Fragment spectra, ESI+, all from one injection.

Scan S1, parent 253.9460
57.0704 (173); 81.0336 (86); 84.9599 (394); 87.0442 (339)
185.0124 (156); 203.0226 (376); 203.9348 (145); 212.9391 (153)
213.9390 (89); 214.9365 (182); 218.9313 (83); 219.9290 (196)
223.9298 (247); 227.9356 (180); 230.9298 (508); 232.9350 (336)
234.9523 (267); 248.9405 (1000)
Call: Likely inorganic or metal-containing ion. Elutes at 4.4 min.

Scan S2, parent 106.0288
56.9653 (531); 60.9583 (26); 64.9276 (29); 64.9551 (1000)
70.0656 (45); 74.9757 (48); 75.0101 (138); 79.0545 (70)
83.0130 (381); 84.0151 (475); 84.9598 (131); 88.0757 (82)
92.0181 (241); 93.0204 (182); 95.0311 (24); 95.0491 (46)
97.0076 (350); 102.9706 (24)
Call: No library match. No confident formula. Elutes at 4.4 min.

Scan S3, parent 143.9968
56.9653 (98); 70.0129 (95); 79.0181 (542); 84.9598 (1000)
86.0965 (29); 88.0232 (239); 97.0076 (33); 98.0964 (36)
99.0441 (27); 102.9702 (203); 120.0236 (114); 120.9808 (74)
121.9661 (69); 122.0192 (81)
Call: Likely inorganic or metal-containing ion. This scan alone may not settle the call. Elutes at 4.4 min.

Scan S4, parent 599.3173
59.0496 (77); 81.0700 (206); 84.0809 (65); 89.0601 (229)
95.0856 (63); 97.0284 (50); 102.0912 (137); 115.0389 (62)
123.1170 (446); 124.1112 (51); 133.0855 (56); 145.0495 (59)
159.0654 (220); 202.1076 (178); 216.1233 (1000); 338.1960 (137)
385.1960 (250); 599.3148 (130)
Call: Tentative composition C32H48NaO9+. This ion alone may not settle the call. Elutes at 4.5 min.

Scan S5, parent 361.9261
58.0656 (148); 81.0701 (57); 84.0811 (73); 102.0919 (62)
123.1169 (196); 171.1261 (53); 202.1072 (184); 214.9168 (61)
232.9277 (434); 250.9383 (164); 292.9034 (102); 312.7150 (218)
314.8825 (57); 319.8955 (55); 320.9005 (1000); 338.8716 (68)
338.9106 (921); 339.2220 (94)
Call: Likely inorganic or metal-containing ion. Elutes at 4.5 min.

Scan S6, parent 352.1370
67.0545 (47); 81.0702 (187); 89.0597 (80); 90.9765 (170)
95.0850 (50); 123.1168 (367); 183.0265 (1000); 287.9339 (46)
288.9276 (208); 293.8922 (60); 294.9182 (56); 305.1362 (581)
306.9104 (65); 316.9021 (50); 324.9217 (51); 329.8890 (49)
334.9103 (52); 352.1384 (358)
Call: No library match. Tentative formulas, best first: C21H22NO2S+, score 0.16. Fragments with one fitting formula: 123.1168 C9H15+, 89.0597 C4H9O2+, 81.0702 C6H9+. Elutes at 4.5 min.

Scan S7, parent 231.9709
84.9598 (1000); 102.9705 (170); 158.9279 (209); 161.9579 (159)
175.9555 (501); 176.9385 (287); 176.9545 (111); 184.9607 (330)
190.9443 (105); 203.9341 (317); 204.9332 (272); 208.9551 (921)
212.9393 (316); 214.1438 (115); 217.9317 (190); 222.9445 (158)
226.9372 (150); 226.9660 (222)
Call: Likely inorganic or metal-containing ion. Elutes at 4.5 min.

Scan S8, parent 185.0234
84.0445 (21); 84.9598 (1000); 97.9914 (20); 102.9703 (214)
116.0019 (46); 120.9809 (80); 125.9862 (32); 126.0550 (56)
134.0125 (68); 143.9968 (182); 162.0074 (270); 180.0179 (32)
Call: Reads as calcium adduct ion (CaC5H9N2O3+). Elutes at 4.5 min.

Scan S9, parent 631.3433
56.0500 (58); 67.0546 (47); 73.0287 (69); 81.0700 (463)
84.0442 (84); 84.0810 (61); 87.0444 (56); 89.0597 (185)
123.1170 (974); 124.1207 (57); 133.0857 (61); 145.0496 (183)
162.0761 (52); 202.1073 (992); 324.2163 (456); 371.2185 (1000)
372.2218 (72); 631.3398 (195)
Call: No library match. Tentative formulas, best first: C30H51N2O12+, score 0.12. Fragments with one fitting formula: 123.1170 C9H15+, 89.0597 C4H9O2+, 87.0444 C4H7O2+, 84.0810 C5H10N+, 84.0442 C4H6NO+, 81.0700 C6H9+, 73.0287 C3H5O2+, 56.0500 C3H6N+. Commonly read as 89.0597 (polyethylene glycol unit), though other structures fit. Elutes at 4.5 min.

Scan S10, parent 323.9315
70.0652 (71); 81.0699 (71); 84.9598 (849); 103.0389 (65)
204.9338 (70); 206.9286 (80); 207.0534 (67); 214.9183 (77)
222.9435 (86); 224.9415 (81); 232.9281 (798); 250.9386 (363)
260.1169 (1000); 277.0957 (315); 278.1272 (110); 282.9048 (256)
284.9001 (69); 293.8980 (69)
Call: Likely inorganic or metal-containing ion. Elutes at 4.5 min.

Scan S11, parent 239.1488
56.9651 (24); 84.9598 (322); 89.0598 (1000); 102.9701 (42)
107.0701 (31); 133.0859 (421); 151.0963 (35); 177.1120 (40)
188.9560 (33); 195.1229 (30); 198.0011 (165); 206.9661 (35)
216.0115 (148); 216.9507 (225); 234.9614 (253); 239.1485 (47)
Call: Likely pentaethylene glycol, OCCOCCOCCOCCOCCO (C10H22O6, [M+H]+). Class: Organooxygen compounds. Elutes at 4.6 min.
Structure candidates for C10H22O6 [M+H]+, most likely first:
  pentaethylene glycol, OCCOCCOCCOCCOCCO: 0.87
  something else: 0.13
Fragment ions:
  239.1485 precursor
  133.0859 C6H13O3+ (piece *CCOCCOCCO)
  89.0598 C4H9O2+ (piece *CCOCCO)

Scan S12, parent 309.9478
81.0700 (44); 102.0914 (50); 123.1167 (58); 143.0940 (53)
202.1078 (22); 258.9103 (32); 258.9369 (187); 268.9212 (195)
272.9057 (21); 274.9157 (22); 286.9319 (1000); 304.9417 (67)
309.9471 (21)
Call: Likely inorganic or metal-containing ion. Elutes at 4.6 min.

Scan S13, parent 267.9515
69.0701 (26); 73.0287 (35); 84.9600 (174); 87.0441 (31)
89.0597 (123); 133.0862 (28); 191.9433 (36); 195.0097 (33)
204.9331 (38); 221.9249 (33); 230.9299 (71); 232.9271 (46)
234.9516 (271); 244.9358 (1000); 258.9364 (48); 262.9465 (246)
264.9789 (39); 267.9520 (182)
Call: Likely inorganic or metal-containing ion. Elutes at 4.6 min.

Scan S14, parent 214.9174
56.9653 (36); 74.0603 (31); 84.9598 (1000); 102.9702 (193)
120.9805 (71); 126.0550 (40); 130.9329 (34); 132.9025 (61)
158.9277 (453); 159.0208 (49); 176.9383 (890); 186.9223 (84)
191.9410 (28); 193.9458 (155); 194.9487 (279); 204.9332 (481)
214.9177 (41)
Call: Likely inorganic or metal-containing ion. Elutes at 4.6 min.

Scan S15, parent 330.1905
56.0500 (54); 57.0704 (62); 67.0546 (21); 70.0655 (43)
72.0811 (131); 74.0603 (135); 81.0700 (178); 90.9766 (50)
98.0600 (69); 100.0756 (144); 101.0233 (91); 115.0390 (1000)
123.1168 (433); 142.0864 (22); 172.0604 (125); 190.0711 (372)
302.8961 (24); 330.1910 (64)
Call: Tentative composition C16H28NO6+. Elutes at 4.6 min.
Fragment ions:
  330.1910 precursor
  190.0711 C7H12NO5+
  172.0604 C7H10NO4+
  123.1168 C9H15+
  115.0390 C5H7O3+
  101.0233 C4H5O3+
  100.0756 C5H10NO+
  98.0600 C5H8NO+
  81.0700 C6H9+
  74.0603 C3H8NO+
  72.0811 C4H10N+
  70.0655 C4H8N+
  57.0704 C4H9+
  56.0500 C3H6N+

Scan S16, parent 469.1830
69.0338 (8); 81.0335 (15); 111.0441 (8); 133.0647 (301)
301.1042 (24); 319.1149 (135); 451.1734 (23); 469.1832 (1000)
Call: Tentative composition C24H30NaO8+. Elutes at 4.6 min.
Fragment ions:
  469.1832 precursor
  451.1734 C24H28NaO7+ loss of H2O
  319.1149 C15H20NaO6+
  301.1042 C15H18NaO5+
  133.0647 C9H9O+
  81.0335 C5H5O+

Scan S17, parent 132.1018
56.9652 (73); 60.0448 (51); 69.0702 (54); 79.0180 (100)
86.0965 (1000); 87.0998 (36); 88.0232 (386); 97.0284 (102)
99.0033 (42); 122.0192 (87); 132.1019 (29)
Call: Tentatively Leucine, CC(C)CC(N)C(=O)O or a related isomer (C6H13NO2, [M+H]+). Class: Carboxylic acids and derivatives. Elutes at 4.6 min.
Structure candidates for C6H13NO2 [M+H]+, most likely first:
  Leucine, CC(C)CC(N)C(=O)O: 0.50
  Isoleucine, CCC(C)C(N)C(=O)O: 0.08
  Norleucine, CCCCC(N)C(=O)O: 0.03
  something else: 0.39
Fragment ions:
  132.1019 precursor
  86.0965 C5H12N+ loss of CH2O2
  69.0702 C5H9+ loss of CH5NO2
  60.0448 C2H6NO+ loss of C4H8O

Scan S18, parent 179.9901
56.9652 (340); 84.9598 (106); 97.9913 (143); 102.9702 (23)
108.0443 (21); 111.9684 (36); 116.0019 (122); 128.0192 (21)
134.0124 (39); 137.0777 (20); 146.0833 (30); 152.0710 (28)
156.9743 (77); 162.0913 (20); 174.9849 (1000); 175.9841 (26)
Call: Reads as calcium adduct ion (CaC5H6N3S+). Elutes at 4.7 min.

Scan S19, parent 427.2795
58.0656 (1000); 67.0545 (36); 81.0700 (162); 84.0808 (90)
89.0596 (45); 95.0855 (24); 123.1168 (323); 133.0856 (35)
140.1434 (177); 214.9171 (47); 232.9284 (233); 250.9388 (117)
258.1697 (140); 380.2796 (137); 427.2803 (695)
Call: Likely formula C22H38N2O6 ([M+H]+, ion C22H39N2O6+). Elutes at 4.7 min.
Fragment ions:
  427.2803 precursor
  258.1697 C13H24NO4+
  140.1434 C9H18N+
  123.1168 C9H15+
  84.0808 C5H10N+
  81.0700 C6H9+
  58.0656 C3H8N+

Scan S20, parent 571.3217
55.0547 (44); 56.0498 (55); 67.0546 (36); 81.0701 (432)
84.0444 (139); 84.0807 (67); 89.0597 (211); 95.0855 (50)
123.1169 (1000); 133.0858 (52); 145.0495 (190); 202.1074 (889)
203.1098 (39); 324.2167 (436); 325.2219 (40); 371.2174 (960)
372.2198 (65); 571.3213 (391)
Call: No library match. Tentative formulas, best first: C28H47N2O10+, score 0.51. Assuming C28H47N2O10+: fragment formulas: 371.2174 C18H31N2O6+, 324.2167 C18H30NO4+, 202.1074 C9H16NO4+, 145.0495 C6H9O4+, 133.0858 C6H13O3+, 123.1169 C9H15+, 95.0855 C7H11+, 89.0597 C4H9O2+, 84.0807 C5H10N+, 84.0444 C4H6NO+, 81.0701 C6H9+, 56.0498 C3H6N+, 55.0547 C4H7+. Elutes at 4.7 min.

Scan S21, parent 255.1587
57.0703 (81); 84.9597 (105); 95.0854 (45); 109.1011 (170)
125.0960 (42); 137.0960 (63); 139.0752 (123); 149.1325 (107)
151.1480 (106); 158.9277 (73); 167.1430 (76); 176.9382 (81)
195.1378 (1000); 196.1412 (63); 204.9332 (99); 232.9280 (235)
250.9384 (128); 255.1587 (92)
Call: Likely formula C14H22O4 ([M+H]+, ion C14H23O4+). Elutes at 4.7 min.
Fragment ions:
  255.1587 precursor
  195.1378 C12H19O2+ loss of C2H4O2
  167.1430 C11H19O+ loss of C3H4O3
  151.1480 C11H19+
  149.1325 C11H17+
  139.0752 C8H11O2+
  137.0960 C9H13O+
  125.0960 C8H13O+
  109.1011 C8H13+
  95.0854 C7H11+
  57.0703 C4H9+

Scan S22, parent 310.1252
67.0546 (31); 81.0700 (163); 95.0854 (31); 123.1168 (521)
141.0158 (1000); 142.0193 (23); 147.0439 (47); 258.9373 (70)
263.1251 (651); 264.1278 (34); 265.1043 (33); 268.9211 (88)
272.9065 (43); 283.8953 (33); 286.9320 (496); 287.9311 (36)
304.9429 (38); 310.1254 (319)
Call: Tentative composition C13H21NNaO6+. Elutes at 4.7 min.
Fragment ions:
  310.1254 precursor
  147.0439 C9H7O2+
  141.0158 C4H6NaO4+
  123.1168 C9H15+
  81.0700 C6H9+

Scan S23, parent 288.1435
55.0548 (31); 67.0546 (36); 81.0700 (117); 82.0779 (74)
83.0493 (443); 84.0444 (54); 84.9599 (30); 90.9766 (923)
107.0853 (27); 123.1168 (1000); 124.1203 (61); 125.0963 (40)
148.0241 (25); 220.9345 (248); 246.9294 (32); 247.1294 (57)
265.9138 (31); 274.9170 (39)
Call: Tentative composition C13H22NO6+. Elutes at 4.7 min.
Fragment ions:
  125.0963 C8H13O+
  123.1168 C9H15+
  84.0444 C4H6NO+
  83.0493 C5H7O+
  81.0700 C6H9+

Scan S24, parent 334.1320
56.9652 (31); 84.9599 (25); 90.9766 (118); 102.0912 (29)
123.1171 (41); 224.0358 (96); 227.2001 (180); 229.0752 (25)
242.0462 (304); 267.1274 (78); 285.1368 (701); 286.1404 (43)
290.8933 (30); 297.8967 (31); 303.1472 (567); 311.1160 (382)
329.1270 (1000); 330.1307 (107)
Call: Likely metal adduct ion. Elutes at 4.7 min.

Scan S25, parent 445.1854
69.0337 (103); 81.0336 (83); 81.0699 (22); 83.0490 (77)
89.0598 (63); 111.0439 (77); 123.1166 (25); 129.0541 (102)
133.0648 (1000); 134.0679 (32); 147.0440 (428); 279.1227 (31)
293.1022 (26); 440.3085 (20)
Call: Tentative composition C24H29O8+. This scan alone may not settle the call. Elutes at 4.7 min.
Fragment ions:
  147.0440 C9H7O2+
  133.0648 C9H9O+
  129.0541 C6H9O3+
  111.0439 C6H7O2+
  89.0598 C4H9O2+
  83.0490 C5H7O+
  81.0336 C5H5O+
  69.0337 C4H5O+

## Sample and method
Mass spectrometer: Q Exactive
Study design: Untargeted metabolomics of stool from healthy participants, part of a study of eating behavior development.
Run type: blank
Method: C18 RP-UHPLC, Q Exactive, positive mode
Dataset: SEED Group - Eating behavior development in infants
